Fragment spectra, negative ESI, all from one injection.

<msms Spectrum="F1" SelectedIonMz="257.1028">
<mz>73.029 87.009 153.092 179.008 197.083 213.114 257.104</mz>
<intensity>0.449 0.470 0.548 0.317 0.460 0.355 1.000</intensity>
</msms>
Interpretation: Best ion formula, uncertain: C12H17O6-. Estimated probability 0.82. The spectrum may be mixed. RT = 9.7 min CE 30.
Assigned peaks: 73.029 C3H5O2- | 87.009 C3H3O3- | 153.092 C9H13O2- | 213.114 C11H17O4- | 257.104 C12H17O6- (precursor)

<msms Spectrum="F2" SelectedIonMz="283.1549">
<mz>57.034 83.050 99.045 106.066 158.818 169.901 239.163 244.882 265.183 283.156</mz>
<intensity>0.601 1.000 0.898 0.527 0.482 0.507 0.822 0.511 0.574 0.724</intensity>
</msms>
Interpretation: Composition C15H23O5-; not identified further. This scan alone may not settle the call. The spectrum may be mixed. RT = 9.7 min CE 30.

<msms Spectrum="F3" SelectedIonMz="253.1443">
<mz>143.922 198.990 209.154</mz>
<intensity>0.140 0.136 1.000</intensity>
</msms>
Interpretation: Ion C14H21O4-, likely [M-H]- of C14H22O4; structure open. Estimated probability 0.80. The spectrum may be mixed. RT = 9.7 min CE 30.
Assigned peaks: 209.154 C13H21O2-
Structure candidates for C14H22O4 [M-H]-, most likely first: C=C1C(=O)OC(CCCCCCCC)C1C(=O)O: 0.26 | 4-methyl-2-octyl-5-oxo-2H-furan-3-carboxylic acid, CCCCCCCCC1OC(=O)C(C)=C1C(=O)O: 0.04 | none of these: 0.70

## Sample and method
Organism or sample type: Caenorhabditis elegans
MS platform: Thermo Orbitrap ID-X Tribrid
Preparation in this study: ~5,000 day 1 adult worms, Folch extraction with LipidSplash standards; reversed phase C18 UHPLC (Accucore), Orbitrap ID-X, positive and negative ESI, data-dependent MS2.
Run details: method: negative mode lipidomics, C18; medium: NGM plates with OP50, 51 mM NaCl; genotype: wild type; time: day 1 adult; material: whole worms (day 1 adults)
Dataset: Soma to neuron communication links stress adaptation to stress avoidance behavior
